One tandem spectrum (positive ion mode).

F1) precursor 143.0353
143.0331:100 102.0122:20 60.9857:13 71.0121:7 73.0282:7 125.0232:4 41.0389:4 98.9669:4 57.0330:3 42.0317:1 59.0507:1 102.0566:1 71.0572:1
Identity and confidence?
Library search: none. No formula scored well. Small ions: 125.0232 C6H5O3+, 73.0282 C3H5O2+, 57.0330 C3H5O+, 41.0389 C3H5+. Retention 368 s.

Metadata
Sample origin: Aspergillus section Flavi
Acquired on: Agilent Quadrupole Time-of-Flight LC/MS
Sample metadata: extract: isopropanol:ethyl acetate (1:3) with 1% formic acid; material: agar culture plugs; time: 7 days; medium: Czapek yeast agar (CYA)
Title: Chemodiversity in Aspergillus section Flavi
Accession: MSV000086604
